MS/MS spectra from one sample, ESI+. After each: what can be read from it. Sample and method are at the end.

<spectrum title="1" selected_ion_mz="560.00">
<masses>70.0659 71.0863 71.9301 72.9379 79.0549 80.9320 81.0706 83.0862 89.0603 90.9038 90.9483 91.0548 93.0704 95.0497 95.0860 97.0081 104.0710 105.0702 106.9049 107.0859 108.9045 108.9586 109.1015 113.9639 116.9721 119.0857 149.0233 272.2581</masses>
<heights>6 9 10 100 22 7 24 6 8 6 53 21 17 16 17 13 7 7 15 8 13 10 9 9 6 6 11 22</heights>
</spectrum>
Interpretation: Likely inorganic or metal-containing ion. A better scan would help confirm this. Estimated probability 0.78. Eluted at 1651 s.

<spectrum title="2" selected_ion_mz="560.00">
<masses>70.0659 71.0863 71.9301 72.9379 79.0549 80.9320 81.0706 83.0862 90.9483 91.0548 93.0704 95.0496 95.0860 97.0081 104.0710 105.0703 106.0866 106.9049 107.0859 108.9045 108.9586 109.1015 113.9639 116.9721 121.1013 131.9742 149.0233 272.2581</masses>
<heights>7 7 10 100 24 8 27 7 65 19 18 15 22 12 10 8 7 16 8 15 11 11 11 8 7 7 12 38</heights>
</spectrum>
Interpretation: Likely inorganic or metal-containing ion. A better scan would help confirm this. Estimated probability 0.78. Eluted at 1652 s.

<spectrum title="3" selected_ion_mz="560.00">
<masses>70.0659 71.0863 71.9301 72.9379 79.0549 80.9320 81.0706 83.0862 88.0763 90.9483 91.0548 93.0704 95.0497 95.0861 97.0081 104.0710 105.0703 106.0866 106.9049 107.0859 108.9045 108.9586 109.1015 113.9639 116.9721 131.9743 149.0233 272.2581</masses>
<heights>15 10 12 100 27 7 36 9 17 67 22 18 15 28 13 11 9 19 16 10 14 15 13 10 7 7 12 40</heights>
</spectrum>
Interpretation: Likely inorganic or metal-containing ion. A better scan would help confirm this. Estimated probability 0.78. Eluted at 1654 s.

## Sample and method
Acquired on: Q Exactive
Run details: material: sewage sludge
Study: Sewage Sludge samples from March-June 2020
